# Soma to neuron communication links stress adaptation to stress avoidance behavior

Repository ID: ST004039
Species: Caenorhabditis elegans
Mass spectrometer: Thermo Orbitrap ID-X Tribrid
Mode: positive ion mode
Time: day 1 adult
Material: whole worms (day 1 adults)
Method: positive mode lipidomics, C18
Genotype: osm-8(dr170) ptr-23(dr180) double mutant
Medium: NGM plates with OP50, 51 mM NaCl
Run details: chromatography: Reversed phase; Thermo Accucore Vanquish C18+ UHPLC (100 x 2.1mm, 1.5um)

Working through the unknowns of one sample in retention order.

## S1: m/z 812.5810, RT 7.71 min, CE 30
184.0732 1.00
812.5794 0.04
Ion formula probably C45H83NO9P+.
Peak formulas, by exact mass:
  812.5794 precursor
  184.0732 C5H15NO4P+

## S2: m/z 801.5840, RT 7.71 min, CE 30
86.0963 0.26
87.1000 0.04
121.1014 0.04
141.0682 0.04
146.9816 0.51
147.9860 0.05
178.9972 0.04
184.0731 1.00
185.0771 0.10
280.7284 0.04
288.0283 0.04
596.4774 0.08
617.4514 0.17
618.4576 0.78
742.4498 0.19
Ion formula probably C44H83NO9P+. What was isolated is the M+1 isotope of that ion. The spectrum may be mixed.

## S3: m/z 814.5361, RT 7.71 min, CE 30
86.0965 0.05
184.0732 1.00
Ion formula probably C47H77NO8P+. The spectrum may be mixed.
Peak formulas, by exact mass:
  184.0732 C5H15NO4P+
  86.0965 C5H12N+

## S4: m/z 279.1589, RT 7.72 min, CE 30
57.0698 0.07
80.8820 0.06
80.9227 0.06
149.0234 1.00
Likely formula C16H22O4 ([M+H]+, ion C16H23O4+). Confidence 0.76.
Ranked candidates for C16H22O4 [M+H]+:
  Dibutyl phthalate, CCCCOC(=O)c1ccccc1C(=O)OCCCC: 0.26
  Diisobutyl phthalate, CC(C)COC(=O)c1ccccc1C(=O)OCC(C)C: 0.15
  Octyl hydrogen phthalate, CCCCCCCCOC(=O)c1ccccc1C(=O)O: 0.03
  none of these: 0.56
Peak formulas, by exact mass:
  149.0234 C8H5O3+ (C8H18O lost)
  57.0698 C4H9+

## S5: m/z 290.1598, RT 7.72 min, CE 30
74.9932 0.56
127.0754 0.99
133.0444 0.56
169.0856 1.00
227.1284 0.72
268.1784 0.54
Likely formula C13H20O6 ([M+NH4]+, ion C13H24NO6+). This scan alone may not settle the call. Confidence 0.79.
Peak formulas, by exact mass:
  227.1284 C12H19O4+ (CH5NO2 lost)
  169.0856 C9H13O3+ (C4H11NO3 lost)
  127.0754 C7H11O2+ (C6H13NO4 lost)

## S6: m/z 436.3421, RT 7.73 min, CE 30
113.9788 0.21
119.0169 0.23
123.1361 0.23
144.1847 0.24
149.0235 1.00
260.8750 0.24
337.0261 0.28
Ion formula probably C26H46NO4+. Much of the strong signal is not assigned to this ion.

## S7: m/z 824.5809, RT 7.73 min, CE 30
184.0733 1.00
Probably PC 38:5;O, C46H82NO9P, as [M+H]+. Confidence 0.75.
Peak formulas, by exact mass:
  184.0733 C5H15NO4P+

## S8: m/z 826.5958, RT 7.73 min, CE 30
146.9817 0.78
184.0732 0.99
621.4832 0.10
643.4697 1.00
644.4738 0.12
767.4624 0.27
Probably PC 38:4;O, C46H84NO9P, as [M+H]+. This scan alone may not settle the call. Confidence 0.72. The spectrum may be mixed.
Peak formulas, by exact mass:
  643.4697 C36H68O7P+ (C10H17NO2 lost)
  621.4832 C34H70O7P+
  184.0732 C5H15NO4P+

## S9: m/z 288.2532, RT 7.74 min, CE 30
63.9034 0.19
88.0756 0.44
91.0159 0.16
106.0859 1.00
Tentatively Lauryl diethanolamide, CCCCCCCCCCCC(=O)N(CCO)CCO or a related isomer (C16H33NO3, [M+H]+). Confidence 0.56. The spectrum may be mixed.
Ranked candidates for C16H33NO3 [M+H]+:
  Lauryl diethanolamide, CCCCCCCCCCCC(=O)N(CCO)CCO: 0.32
  none of these: 0.68
Peak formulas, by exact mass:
  106.0859 C4H12NO2+ (C12H22O lost)
  88.0756 C4H10NO+

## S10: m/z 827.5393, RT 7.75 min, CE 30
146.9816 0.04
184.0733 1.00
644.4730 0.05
Composition C46H78NNaO8P+; not identified further. Likely class: Glycerophospholipids. What was isolated is the M+1 isotope of that ion. Confidence 0.97.

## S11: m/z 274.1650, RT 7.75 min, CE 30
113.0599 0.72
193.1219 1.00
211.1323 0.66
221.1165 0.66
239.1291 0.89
Likely formula C13H20O5 ([M+NH4]+, ion C13H24NO5+). This scan alone may not settle the call. Confidence 0.85.
Peak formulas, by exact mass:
  221.1165 C13H17O3+ (2 H2O + NH3 lost)
  211.1323 C12H19O3+ (CH5NO2 lost)
  193.1219 C12H17O2+ (CH7NO3 lost)
  113.0599 C6H9O2+ (C7H15NO3 lost)

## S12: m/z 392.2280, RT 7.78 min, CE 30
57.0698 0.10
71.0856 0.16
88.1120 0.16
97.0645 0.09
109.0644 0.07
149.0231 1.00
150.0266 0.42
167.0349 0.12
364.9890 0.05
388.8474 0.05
Ion formula probably C18H34NO8+. This spectrum alone may not be enough to confirm it. Confidence 0.73. The spectrum may be mixed.
Peak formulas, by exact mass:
  149.0231 C8H5O3+
  109.0644 C7H9O+
  97.0645 C6H9O+
  71.0856 C5H11+
  57.0698 C4H9+

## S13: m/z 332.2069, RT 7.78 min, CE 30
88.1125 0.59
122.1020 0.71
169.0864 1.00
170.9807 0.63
Ion formula probably C16H30NO6+. This scan alone may not settle the call. Confidence 0.70.
Peak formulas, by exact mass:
  169.0864 C9H13O3+ (C7H17NO3 lost)
  88.1125 C5H14N+

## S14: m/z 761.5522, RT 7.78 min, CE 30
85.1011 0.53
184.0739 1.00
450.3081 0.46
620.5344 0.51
Ion formula probably C41H79NO9P+. What was isolated is the M+1 isotope of that ion. Confidence 0.70.

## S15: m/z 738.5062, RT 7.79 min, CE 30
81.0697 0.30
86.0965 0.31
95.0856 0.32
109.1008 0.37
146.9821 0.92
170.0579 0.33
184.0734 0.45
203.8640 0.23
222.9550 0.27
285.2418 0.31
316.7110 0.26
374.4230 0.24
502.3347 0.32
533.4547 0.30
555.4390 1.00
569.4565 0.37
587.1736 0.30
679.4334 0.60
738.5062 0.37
Ion formula probably C41H73NO8P+.
Peak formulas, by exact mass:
  738.5062 precursor
  679.4334 C38H64O8P+ (C3H9N lost)
  569.4565 C37H61O4+ (C4H12NO4P lost)
  533.4547 C34H61O4+
  285.2418 C17H33O3+
  184.0734 C5H15NO4P+
  170.0579 C4H13NO4P+
  109.1008 C8H13+
  95.0856 C7H11+
  86.0965 C5H12N+
  81.0697 C6H9+

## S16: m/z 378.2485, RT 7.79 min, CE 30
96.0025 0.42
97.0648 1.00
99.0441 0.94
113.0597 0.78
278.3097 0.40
Ion formula probably C18H36NO7+. Confidence 0.90. The spectrum may be mixed.
Peak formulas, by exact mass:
  113.0597 C6H9O2+
  99.0441 C5H7O2+
  97.0648 C6H9O+

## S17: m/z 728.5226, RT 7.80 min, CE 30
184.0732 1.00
Likely formula C40H74NO8P ([M+H]+, ion C40H75NO8P+). Likely class: Glycerophospholipids. Confidence 0.79.
Peak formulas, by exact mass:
  184.0732 C5H15NO4P+

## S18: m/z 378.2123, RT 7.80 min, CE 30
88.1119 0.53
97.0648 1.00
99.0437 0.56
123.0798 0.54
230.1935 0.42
Ion formula probably C17H32NO8+. This scan alone may not settle the call. Confidence 0.89.
Peak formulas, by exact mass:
  123.0798 C8H11O+
  99.0437 C5H7O2+
  97.0648 C6H9O+

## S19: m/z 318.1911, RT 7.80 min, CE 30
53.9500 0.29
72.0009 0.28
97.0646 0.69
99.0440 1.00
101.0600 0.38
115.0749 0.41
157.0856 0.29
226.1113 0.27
Ion formula probably C15H28NO6+. Confidence 0.87.
Peak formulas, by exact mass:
  157.0856 C8H13O3+ (C7H15NO3 lost)
  115.0749 C6H11O2+
  101.0600 C5H9O2+
  99.0440 C5H7O2+
  97.0646 C6H9O+

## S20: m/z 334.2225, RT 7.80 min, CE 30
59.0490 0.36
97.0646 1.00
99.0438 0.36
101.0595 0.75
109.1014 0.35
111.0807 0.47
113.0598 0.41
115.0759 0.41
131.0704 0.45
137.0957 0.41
Likely formula C16H28O6 ([M+NH4]+, ion C16H32NO6+). Confidence 0.73. The spectrum may be mixed.
Peak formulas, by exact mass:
  137.0957 C9H13O+ (C7H19NO5 lost)
  131.0704 C6H11O3+
  115.0759 C6H11O2+
  113.0598 C6H9O2+
  111.0807 C7H11O+
  109.1014 C8H13+
  101.0595 C5H9O2+
  99.0438 C5H7O2+
  97.0646 C6H9O+
  59.0490 C3H7O+

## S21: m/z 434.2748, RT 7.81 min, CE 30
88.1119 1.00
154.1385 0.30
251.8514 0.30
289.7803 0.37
Ion formula probably C21H40NO8+. This scan alone may not settle the call. Confidence 0.74. The spectrum may be mixed.
Peak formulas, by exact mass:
  88.1119 C5H14N+

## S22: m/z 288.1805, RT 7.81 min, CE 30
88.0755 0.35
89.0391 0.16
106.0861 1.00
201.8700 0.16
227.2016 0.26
Composition C14H26NO5+; not identified further. This scan alone may not settle the call. Confidence 0.96. The spectrum may be mixed.
Peak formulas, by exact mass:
  106.0861 C4H12NO2+ (C10H14O3 lost)
  89.0391 C7H5+ (C7H21NO5 lost)
  88.0755 C4H10NO+
